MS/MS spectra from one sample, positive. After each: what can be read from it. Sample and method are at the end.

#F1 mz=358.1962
86.0973 (68) C5H12N+
116.0704 (21) C5H10NO2+
129.1009 (19) C6H13N2O+
132.1011 (78) C6H14NO2+
181.0961 (76) C9H13N2O2+
187.1043 (24)
209.0902 (70) C10H13N2O3+
229.1541 (35) C11H21N2O3+
243.1311 (34) C11H19N2O4+
244.1299 (19)
245.1102 (18) C10H17N2O5+
339.2018 (27)
340.1856 (69) C16H26N3O5+ loss of H2O
358.1967 (100) precursor
Interpretation: Ion C16H28N3O6+, likely [M+H]+ of C16H27N3O6; structure open. Estimated probability 0.84. Observed at 1.8 min.

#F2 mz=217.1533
84.0830 (12)
86.0982 (17)
90.0555 (8) C3H8NO2+
100.0770 (15) C5H10NO+
118.0863 (16) C5H12NO2+ loss of C5H9NO
129.1033 (12) C6H13N2O+ loss of C4H8O2
132.0995 (11) C6H14NO2+ loss of C4H7NO
136.0763 (17) C8H10NO+ loss of C2H11NO2
154.1218 (15) C9H16NO+ loss of CH5NO2
173.1283 (10) C8H17N2O2+ loss of C2H4O
200.1276 (63) C10H18NO3+ loss of NH3
201.1313 (16)
215.1352 (9)
217.1533 (100) precursor
Interpretation: Ion C10H21N2O3+, likely [M+H]+ of C10H20N2O3; structure open. Likely class: Carboxylic acids and derivatives. Estimated probability 0.82. Observed at 1.6 min.

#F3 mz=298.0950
86.0972 (11) C5H12N+
119.0365 (3)
120.0787 (3)
136.0611 (100) C5H6N5+
137.0598 (7) C8H9O2+
141.1014 (6) C7H13N2O+
163.0410 (5) C6H11O3S+
164.0918 (12) C7H10N5+
169.0940 (3)
187.1064 (8)
208.0569 (4)
229.1516 (12)
296.1310 (8)
298.0962 (24) precursor
Interpretation: [M+H]+ of C11H15N5O3S; probably 5'-methylthioadenosine, CSCC1OC(n2cnc3c(N)ncnc32)C(O)C1O or a near isomer. Estimated probability 0.86. Observed at 1.8 min.
Possible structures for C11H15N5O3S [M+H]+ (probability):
  5'-methylthioadenosine, CSCC1OC(n2cnc3c(N)ncnc32)C(O)C1O 44%
  CSC1C(O)C(CO)OC1n1cnc2c(N)ncnc21 6%
  CC1(n2cnc3c(N)ncnc32)OC(CO)C(O)C1S 5%
  none of these 45%

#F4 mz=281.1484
86.0959 (8) C5H12N+
116.0696 (13) C5H10NO2+
117.0727 (8)
119.0498 (7) C8H7O+
120.0802 (16) C8H10N+
129.1022 (8) C6H13N2O+
136.0750 (100) C8H10NO+
137.0787 (15)
200.0677 (6) C12H10NO2+ loss of C2H11NO2
205.0938 (6) C11H13N2O2+ loss of C3H8O2
263.1037 (12)
264.1148 (8)
279.1293 (10)
281.1469 (69) precursor
Interpretation: [M+H]+ of C14H20N2O4; probably Tyrosyl-Valine, CC(C)C(NC(=O)C(N)Cc1ccc(O)cc1)C(=O)O or a near isomer. Estimated probability 0.79. Observed at 1.7 min.
Possible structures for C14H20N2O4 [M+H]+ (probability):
  Tyrosyl-Valine, CC(C)C(NC(=O)C(N)Cc1ccc(O)cc1)C(=O)O 79%
  none of these 21%

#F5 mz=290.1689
84.0813 (19) C5H10N+
86.0961 (68) C5H12N+
118.0855 (23) C5H12NO2+
131.0812 (95) C5H11N2O2+
132.1013 (49) C6H14NO2+
136.0740 (22) C8H10NO+
147.1134 (18) C6H15N2O2+
156.0760 (23) C6H10N3O2+
159.0754 (100) C6H11N2O3+
173.1263 (20) C8H17N2O2+
203.1371 (21) C9H19N2O3+ loss of C3H5NO2
272.1602 (21) C12H22N3O4+ loss of H2O
280.1544 (19)
290.1703 (80) precursor
Interpretation: Best ion formula, uncertain: C12H24N3O5+. Estimated probability 0.61. Observed at 1.7 min.
Possible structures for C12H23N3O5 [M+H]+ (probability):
  Ser-Ala-Ile, CCC(C)C(NC(=O)C(C)NC(=O)C(N)CO)C(=O)O 19%
  Ala-Ser-Ile, CCC(C)C(NC(=O)C(CO)NC(=O)C(C)N)C(=O)O 8%
  Ser-Ala-Leu, CC(C)CC(NC(=O)C(C)NC(=O)C(N)CO)C(=O)O 6%
  none of these 67%

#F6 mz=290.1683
84.0818 (26) C5H10N+
86.0983 (62)
110.0721 (22)
116.0695 (35) C5H10NO2+
120.0835 (32)
129.0998 (28) C6H13N2O+
130.0849 (29) C6H12NO2+
131.0803 (78) C5H11N2O2+
132.1035 (41)
143.1165 (45) C7H15N2O+
159.0754 (100) C6H11N2O3+
172.1173 (26)
189.1219 (23) C8H17N2O3+
288.1919 (31)
Interpretation: Ion C12H24N3O5+, likely [M+H]+ of C12H23N3O5; structure open. A better scan would help confirm this. Estimated probability 0.91. Observed at 1.8 min.

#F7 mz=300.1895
86.0970 (15) C5H12N+
120.0795 (7) C8H10N+
136.0605 (42) C4H10NO4+
137.0641 (7)
141.1015 (28) C7H13N2O+
142.1033 (5)
143.1180 (7) C7H15N2O+
156.0770 (4) C6H10N3O2+
169.0966 (34) C8H13N2O2+
171.0742 (6) C7H11N2O3+
229.1527 (100) C11H21N2O3+ loss of C3H5NO
230.1591 (10)
298.0947 (6)
300.1896 (99) precursor
Interpretation: [M+H]+ of C14H25N3O4; a weak lead is Ala-Pro-Ile, CCC(C)C(NC(=O)C1CCCN1C(=O)C(C)N)C(=O)O or something close to it. Estimated probability 0.51. Observed at 1.9 min.
Possible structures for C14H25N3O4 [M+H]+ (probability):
  Ala-Pro-Ile, CCC(C)C(NC(=O)C1CCCN1C(=O)C(C)N)C(=O)O 39%
  Ala-Pro-Leu, CC(C)CC(NC(=O)C1CCCN1C(=O)C(C)N)C(=O)O 18%
  none of these 43%

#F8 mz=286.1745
84.0821 (17) C5H10N+
86.0963 (12) C5H12N+
112.0854 (9) C5H10N3+
116.0690 (13) C5H10NO2+
129.1003 (7) C6H13N2O+
141.1012 (22) C7H13N2O+
147.1146 (12) C11H15+
169.0965 (38) C8H13N2O2+
175.1162 (8)
213.1573 (7) C11H21N2O2+ loss of C2H3NO2
215.1372 (95) C10H19N2O3+ loss of C3H5NO
216.1433 (11)
255.1146 (8)
286.1728 (100) precursor
Interpretation: [M+H]+ of C13H23N3O4; a weak lead is Ala-Pro-Val, CC(N)C(=O)N1CCCC1C(=O)NC(C(=O)O)C(C)C or something close to it. Likely class: Carboxylic acids and derivatives. A better scan would help confirm this. Estimated probability 0.62. Observed at 1.6 min.
Possible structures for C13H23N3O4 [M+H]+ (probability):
  Ala-Pro-Val, CC(N)C(=O)N1CCCC1C(=O)NC(C(=O)O)C(C)C 62%
  none of these 38%

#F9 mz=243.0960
86.0971 (28) C5H12N+
99.0435 (9) C5H7O2+
110.0726 (4)
117.0530 (9) C5H9O3+
127.0490 (100) C5H7N2O2+
130.0863 (4) C6H12NO2+
132.1001 (11)
147.1117 (6)
169.0989 (7)
175.1196 (8)
187.1030 (4)
197.1266 (8)
220.1180 (5)
234.1482 (5)
Interpretation: [M+H]+ of C10H14N2O5; best candidate, uncertain: Thymidine, Cc1cn(C2CC(O)C(CO)O2)c(=O)[nH]c1=O. Estimated probability 0.70. Observed at 1.6 min.
Possible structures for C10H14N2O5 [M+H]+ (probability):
  Thymidine, Cc1cn(C2CC(O)C(CO)O2)c(=O)[nH]c1=O 70%
  none of these 30%

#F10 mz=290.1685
86.0956 (100) C5H12N+
120.0640 (26) C4H10NO3+
129.0986 (34)
131.0790 (25)
143.1162 (85) C7H15N2O+
147.1108 (27) C6H15N2O2+
159.0768 (54) C6H11N2O3+
171.1101 (72) C8H15N2O2+
173.1260 (49) C8H17N2O2+
175.1173 (22)
189.0835 (22)
201.1204 (24) C9H17N2O3+ loss of C3H7NO2
272.1596 (56) C12H22N3O4+ loss of H2O
290.1683 (43) precursor
Interpretation: Ion C12H24N3O5+, likely [M+H]+ of C12H23N3O5; structure open. A better scan would help confirm this. Estimated probability 0.73. Observed at 1.6 min.
Possible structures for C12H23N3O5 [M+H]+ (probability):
  Ser-Ala-Ile, CCC(C)C(NC(=O)C(C)NC(=O)C(N)CO)C(=O)O 21%
  Ala-Ser-Ile, CCC(C)C(NC(=O)C(CO)NC(=O)C(C)N)C(=O)O 8%
  none of these 71%

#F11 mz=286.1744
86.0975 (13) C5H12N+
112.0501 (30) C4H6N3O+
129.1018 (6) C6H13N2O+
136.0582 (8) C4H10NO4+
141.0983 (11)
156.0754 (7) C6H10N3O2+
169.0954 (45) C8H13N2O2+
173.0907 (13) C7H13N2O3+
175.1168 (8)
185.1628 (10) C10H21N2O+
187.1068 (9) C8H15N2O3+ loss of C5H9NO
215.1361 (64) C10H19N2O3+ loss of C3H5NO
216.1370 (16)
286.1724 (100) precursor
Interpretation: [M+H]+ of C13H23N3O4; a weak lead is Ala-Pro-Val, CC(N)C(=O)N1CCCC1C(=O)NC(C(=O)O)C(C)C or something close to it. Likely class: Carboxylic acids and derivatives. A better scan would help confirm this. Estimated probability 0.61. Observed at 1.6 min.
Possible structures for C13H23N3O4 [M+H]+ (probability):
  Ala-Pro-Val, CC(N)C(=O)N1CCCC1C(=O)NC(C(=O)O)C(C)C 61%
  none of these 39%

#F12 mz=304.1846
86.0973 (23) C5H12N+
116.0693 (16) C5H10NO2+
127.0869 (15) C6H11N2O+
129.1019 (16) C6H13N2O+
132.1006 (15) C6H14NO2+
136.0737 (17) C8H10NO+
145.0959 (47) C6H13N2O2+
159.1114 (100) C7H15N2O2+
160.1149 (15)
173.0902 (90) C7H13N2O3+
185.1630 (22) C10H21N2O+
187.1068 (90) C8H15N2O3+
302.6807 (15)
304.1848 (54) precursor
Interpretation: Ion C13H26N3O5+, likely [M+H]+ of C13H25N3O5; structure open. Estimated probability 0.89. Observed at 1.8 min.

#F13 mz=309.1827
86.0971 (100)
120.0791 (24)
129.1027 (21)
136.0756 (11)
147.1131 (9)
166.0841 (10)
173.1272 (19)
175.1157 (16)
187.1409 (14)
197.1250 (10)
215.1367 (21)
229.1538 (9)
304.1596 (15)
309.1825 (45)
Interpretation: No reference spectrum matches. No formula scored well. By mass alone: 86.0971 C5H12N+. Possible markers: 86.0971 (leucine or isoleucine immonium). Observed at 1.8 min.

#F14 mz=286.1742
86.0970 (9) C5H12N+
112.0485 (9) C4H6N3O+
129.1005 (13) C6H13N2O+
132.1001 (5) C6H14NO2+
141.1029 (8) C7H13N2O+
143.1186 (5) C7H15N2O+
154.0592 (8) C6H8N3O2+
156.0779 (6)
169.0974 (26) C8H13N2O2+
173.0918 (9) C7H13N2O3+
201.1215 (6) C9H17N2O3+ loss of C4H7NO
215.1364 (68) C10H19N2O3+ loss of C3H5NO
216.1403 (15)
286.1745 (100) precursor
Interpretation: Ion C13H24N3O4+, likely [M+H]+ of C13H23N3O4; structure open. Estimated probability 0.72. Observed at 1.6 min.
Possible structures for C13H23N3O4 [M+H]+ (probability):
  Ala-Pro-Val, CC(N)C(=O)N1CCCC1C(=O)NC(C(=O)O)C(C)C 24%
  none of these 76%

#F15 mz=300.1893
86.0970 (18) C5H12N+
102.0909 (6) C5H12NO+
116.0699 (6) C5H10NO2+
129.1010 (11) C6H13N2O+
136.0593 (16) C4H10NO4+
185.1639 (9) C10H21N2O+
187.1063 (100) C8H15N2O3+
207.1204 (11)
211.1402 (11)
213.1570 (6) C11H21N2O2+ loss of C3H5NO2
253.1276 (11)
292.1576 (7)
298.1781 (8)
300.1892 (67) precursor
Interpretation: Ion C14H26N3O4+, likely [M+H]+ of C14H25N3O4; structure open. Estimated probability 0.74. Observed at 1.8 min.

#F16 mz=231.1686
84.0801 (6) C5H10N+
86.0973 (94) C5H12N+
116.0711 (5) C5H10NO2+
118.0855 (3)
120.0804 (4) C8H10N+
129.1008 (9) C6H13N2O+
130.0852 (5) C6H12NO2+
147.1090 (4)
185.1624 (7) C10H21N2O+ loss of CH2O2
187.1425 (9) C9H19N2O2+ loss of C2H4O
213.0909 (4)
213.1626 (5)
215.1409 (4)
231.1689 (100) precursor
Interpretation: Ion C11H23N2O3+, likely [M+H]+ of C11H22N2O3; structure open. Likely class: Carboxylic acids and derivatives. Estimated probability 0.96. Observed at 1.6 min.
Possible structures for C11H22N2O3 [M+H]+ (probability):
  CCCCNCC(=O)NC(C(=O)O)C(C)C 6%
  Leucylvaline, CC(C)CC(N)C(=O)NC(C(=O)O)C(C)C 4%
  none of these 90%

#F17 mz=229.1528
84.0812 (9) C5H10N+
86.0966 (37) C5H12N+
116.0699 (21) C5H10NO2+
129.1019 (7) C6H13N2O+
130.0852 (3) C6H12NO2+ loss of C5H9NO
132.1021 (2) C6H14NO2+ loss of C5H7NO
133.0323 (3)
147.1133 (4) C6H15N2O2+ loss of C5H6O
158.0255 (3)
173.1341 (3)
175.1197 (3)
184.0954 (3) C9H14NO3+ loss of C2H7N
212.0900 (12)
229.1527 (100) precursor
Interpretation: Ion C11H21N2O3+, likely [M+H]+ of C11H20N2O3; structure open. Likely class: Carboxylic acids and derivatives. Estimated probability 0.86. Observed at 1.6 min.

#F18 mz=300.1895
86.0970 (15) C5H12N+
129.1025 (6) C6H13N2O+
136.0615 (100) C4H10NO4+
137.0630 (16)
141.1024 (13) C7H13N2O+
169.0969 (12) C8H13N2O2+
183.1488 (4) C10H19N2O+
187.1063 (35) C8H15N2O3+
211.1399 (4)
213.1587 (5) C11H21N2O2+ loss of C3H5NO2
229.1524 (23) C11H21N2O3+ loss of C3H5NO
230.1560 (5)
298.0997 (8)
300.1877 (47) precursor
Interpretation: Best ion formula, uncertain: C14H26N3O4+. Estimated probability 0.51. Observed at 1.8 min.
Possible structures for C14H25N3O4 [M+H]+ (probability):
  Ala-Pro-Ile, CCC(C)C(NC(=O)C1CCCN1C(=O)C(C)N)C(=O)O 7%
  Ala-Pro-Leu, CC(C)CC(NC(=O)C1CCCN1C(=O)C(C)N)C(=O)O 4%
  none of these 89%

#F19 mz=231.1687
84.0477 (5)
84.0813 (10) C5H10N+
86.0964 (91) C5H12N+
87.0987 (6)
114.0919 (8) C6H12NO+
118.0884 (6)
129.1022 (15) C6H13N2O+
130.0849 (5) C6H12NO2+
136.0765 (5) C8H10NO+ loss of C3H13NO2
147.1121 (7) C6H15N2O2+ loss of C5H8O
185.1622 (11) C10H21N2O+ loss of CH2O2
213.0863 (4)
213.1586 (5) C11H21N2O2+ loss of H2O
231.1686 (100) precursor
Interpretation: Ion C11H23N2O3+, likely [M+H]+ of C11H22N2O3; structure open. Likely class: Carboxylic acids and derivatives. Estimated probability 0.95. Observed at 1.6 min.
Possible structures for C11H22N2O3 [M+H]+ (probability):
  CCCCNCC(=O)NC(C(=O)O)C(C)C 6%
  Leucylvaline, CC(C)CC(N)C(=O)NC(C(=O)O)C(C)C 4%
  none of these 90%

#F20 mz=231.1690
84.0806 (8) C5H10N+
86.0973 (100) C5H12N+
87.0996 (9)
114.0897 (5) C6H12NO+
115.0915 (4)
116.0702 (5) C5H10NO2+
129.1024 (7) C6H13N2O+
130.0852 (7) C6H12NO2+
147.1101 (7)
187.1410 (5) C9H19N2O2+ loss of C2H4O
213.0939 (10)
213.1582 (8) C11H21N2O2+ loss of H2O
214.1398 (5)
231.1685 (90) precursor
Interpretation: Ion C11H23N2O3+, likely [M+H]+ of C11H22N2O3; structure open. Likely class: Carboxylic acids and derivatives. Estimated probability 0.95. Observed at 1.7 min.
Possible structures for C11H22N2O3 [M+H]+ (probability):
  CCCCNCC(=O)NC(C(=O)O)C(C)C 6%
  Leucylvaline, CC(C)CC(N)C(=O)NC(C(=O)O)C(C)C 4%
  none of these 90%

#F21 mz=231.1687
84.0807 (3) C5H10N+
86.0972 (55) C5H12N+
87.0996 (4)
114.0906 (5) C6H12NO+
116.0696 (6) C5H10NO2+
117.0730 (3)
118.0831 (4)
129.1012 (3) C6H13N2O+
130.0864 (4) C6H12NO2+
132.1009 (8) C6H14NO2+ loss of C5H9NO
147.1102 (3) C6H15N2O2+ loss of C5H8O
185.1629 (8) C10H21N2O+ loss of CH2O2
187.1397 (3)
231.1686 (100) precursor
Interpretation: Ion C11H23N2O3+, likely [M+H]+ of C11H22N2O3; structure open. Likely class: Carboxylic acids and derivatives. Estimated probability 0.97. Observed at 1.7 min.
Possible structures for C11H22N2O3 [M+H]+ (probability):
  CCCCNCC(=O)NC(C(=O)O)C(C)C 30%
  Leucylvaline, CC(C)CC(N)C(=O)NC(C(=O)O)C(C)C 12%
  H-Ile-Val-OH, CCC(C)C(N)C(=O)NC(C(=O)O)C(C)C 7%
  Valylleucine, CC(C)CC(NC(=O)C(N)C(C)C)C(=O)O 4%
  none of these 47%

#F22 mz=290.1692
86.0986 (85)
120.0664 (50) C4H10NO3+
131.0820 (22) C5H11N2O2+
132.1019 (47) C6H14NO2+
143.1169 (96) C7H15N2O+
159.0766 (100) C6H11N2O3+
171.1108 (80) C8H15N2O2+
173.0918 (26) C7H13N2O3+
173.1277 (26) C8H17N2O2+
174.1325 (24)
201.1196 (33)
256.1397 (28)
272.1633 (50)
290.1723 (52) precursor
Interpretation: Best ion formula, uncertain: C12H24N3O5+. Estimated probability 0.58. Observed at 1.6 min.
Possible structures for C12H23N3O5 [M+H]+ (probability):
  Gly-Ile-Thr, CCC(C)C(NC(=O)CN)C(=O)NC(C(=O)O)C(C)O 18%
  Leu-Gly-Thr, CC(C)CC(N)C(=O)NCC(=O)NC(C(=O)O)C(C)O 9%
  Ala-Ser-Ile, CCC(C)C(NC(=O)C(CO)NC(=O)C(C)N)C(=O)O 4%
  Ile-Gly-Thr, CCC(C)C(N)C(=O)NCC(=O)NC(C(=O)O)C(C)O 4%
  none of these 65%

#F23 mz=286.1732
84.0818 (12) C5H10N+
86.0967 (36) C5H12N+
116.0715 (12) C5H10NO2+
127.0859 (21) C6H11N2O+
129.1011 (19) C6H13N2O+
143.1165 (23) C7H15N2O+
155.0802 (21) C7H11N2O2+
171.1110 (33) C8H15N2O2+
173.0909 (76) C7H13N2O3+
187.1066 (14) C8H15N2O3+ loss of C5H9NO
201.1207 (12) C9H17N2O3+ loss of C4H7NO
229.1549 (16) C11H21N2O3+ loss of C2H3NO
272.1652 (13)
286.1738 (100) precursor
Interpretation: Ion C13H24N3O4+, likely [M+H]+ of C13H23N3O4; structure open. Estimated probability 0.83. Observed at 1.8 min.
Possible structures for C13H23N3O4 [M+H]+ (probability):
  Ile-Gly-Pro, CCC(C)C(N)C(=O)NCC(=O)N1CCCC1C(=O)O 14%
  Leu-Pro-Gly, CC(C)CC(N)C(=O)N1CCCC1C(=O)NCC(=O)O 14%
  CC(C)CC(N)C(=O)NCC(=O)N1CCCC1C(=O)O 12%
  none of these 60%

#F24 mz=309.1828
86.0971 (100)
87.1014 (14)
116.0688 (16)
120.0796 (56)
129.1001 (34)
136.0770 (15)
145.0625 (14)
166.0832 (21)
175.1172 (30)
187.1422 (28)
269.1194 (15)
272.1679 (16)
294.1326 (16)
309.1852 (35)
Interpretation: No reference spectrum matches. No formula scored well. By mass alone: 116.0688 C5H10NO2+, 86.0971 C5H12N+. Possible markers: 86.0971 (leucine or isoleucine immonium). Observed at 1.8 min.

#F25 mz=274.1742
84.0821 (8) C5H10N+
86.0957 (20) C5H12N+
116.0710 (12) C5H10NO2+
118.0858 (11) C5H12NO2+
120.0792 (16) C8H10N+
129.1018 (100) C6H13N2O+
130.1023 (7)
133.0297 (9) C8H5O2+
143.0792 (19) C6H11N2O2+
147.1131 (8) C6H15N2O2+
157.0945 (52)
175.1147 (10)
264.1349 (11)
274.1718 (18) precursor
Interpretation: Ion C12H24N3O4+, likely [M+H]+ of C12H23N3O4; structure open. A better scan would help confirm this. Estimated probability 0.82. Observed at 1.7 min.
Possible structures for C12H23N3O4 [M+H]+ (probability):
  Ala-Ala-Leu, CC(C)CC(NC(=O)C(C)NC(=O)C(C)N)C(=O)O 31%
  Ala-Ala-Ile, CCC(C)C(NC(=O)C(C)NC(=O)C(C)N)C(=O)O 6%
  none of these 63%

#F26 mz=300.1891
86.0965 (23) C5H12N+
120.0815 (7) C8H10N+
129.0997 (8) C6H13N2O+
136.0611 (87) C4H10NO4+
137.0621 (20)
141.1004 (7) C7H13N2O+
187.1068 (100) C8H15N2O3+
188.1123 (13)
211.1431 (16) C11H19N2O2+ loss of C3H7NO2
212.1088 (8)
213.1593 (18) C11H21N2O2+ loss of C3H5NO2
229.1498 (13)
253.1298 (8)
300.1892 (88) precursor
Interpretation: Ion C14H26N3O4+, likely [M+H]+ of C14H25N3O4; structure open. Estimated probability 0.78. Observed at 1.8 min.

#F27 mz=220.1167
86.0966 (6) C5H12N+
90.0552 (21) C3H8NO2+
103.0753 (5) C5H11O2+
120.0815 (8) C8H10N+
124.0753 (3) C7H10NO+ loss of C2H8O4
129.1031 (5)
132.0988 (4)
142.0834 (8)
166.0900 (6)
173.1281 (4)
184.0959 (6) C9H14NO3+ loss of 2 H2O
202.1073 (22) C9H16NO4+ loss of H2O
202.1335 (4)
220.1165 (100) precursor
Interpretation: [M+H]+ of C9H17NO5; best candidate, uncertain: pantothenic acid, CC(C)(CO)C(O)C(=O)NCCC(=O)O. Estimated probability 0.57. Observed at 1.6 min.
Possible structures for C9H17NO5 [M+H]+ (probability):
  pantothenic acid, CC(C)(CO)C(O)C(=O)NCCC(=O)O 57%
  none of these 43%

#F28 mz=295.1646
84.0442 (9) C4H6NO+
86.0970 (65) C5H12N+
120.0804 (35) C8H10N+
136.0612 (100) C4H10NO4+
147.1116 (8) C6H15N2O2+
164.0916 (18) C6H14NO4+
166.0843 (21) C9H12NO2+
177.1004 (19) C10H13N2O+
182.0796 (18) C9H12NO3+
205.0956 (12) C11H13N2O2+ loss of C4H10O2
208.0592 (8) C10H10NO4+ loss of C5H13N
231.1131 (10) C13H15N2O2+ loss of C2H8O2
277.1185 (35)
295.1606 (33) precursor
Interpretation: [M+H]+ of C15H22N2O4; probably H-Leu-Tyr-OH, CC(C)CC(N)C(=O)NC(Cc1ccc(O)cc1)C(=O)O or a near isomer. Likely class: Carboxylic acids and derivatives. Estimated probability 0.78. Observed at 1.8 min.
Possible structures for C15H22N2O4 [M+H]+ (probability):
  H-Leu-Tyr-OH, CC(C)CC(N)C(=O)NC(Cc1ccc(O)cc1)C(=O)O 20%
  Ile-Tyr, CCC(C)C(N)C(=O)NC(Cc1ccc(O)cc1)C(=O)O 10%
  none of these 70%

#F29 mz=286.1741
84.0813 (25) C5H10N+
86.0972 (88) C5H12N+
116.0713 (61) C5H10NO2+
118.0844 (25) C5H12NO2+
127.0865 (82) C6H11N2O+
129.1020 (32) C6H13N2O+
143.1185 (24) C7H15N2O+
155.0800 (92) C7H11N2O2+
157.1297 (24)
171.1124 (87) C8H15N2O2+
175.1156 (24)
229.1505 (25)
240.1343 (27) C11H18N3O3+ loss of C2H6O
286.1733 (100) precursor
Interpretation: Ion C13H24N3O4+, likely [M+H]+ of C13H23N3O4; structure open. A better scan would help confirm this. Estimated probability 0.77. Observed at 1.9 min.
Possible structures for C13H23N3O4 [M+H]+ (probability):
  CC(C)CC(N)C(=O)NCC(=O)N1CCCC1C(=O)O 11%
  Gly-Leu-Pro, CC(C)CC(NC(=O)CN)C(=O)N1CCCC1C(=O)O 10%
  none of these 79%

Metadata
Organism: Mus musculus
Acquired on: maXis
Method: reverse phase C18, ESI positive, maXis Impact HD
Genotype: Iga knockout
Time: 5 months
Extract: ethanol-water (9:1)
Treatment: high-fat diet
Antibiotics: none
Material: feces
Strain: FVB
Health: FVB, NASH driven HCC, no IgA
Study: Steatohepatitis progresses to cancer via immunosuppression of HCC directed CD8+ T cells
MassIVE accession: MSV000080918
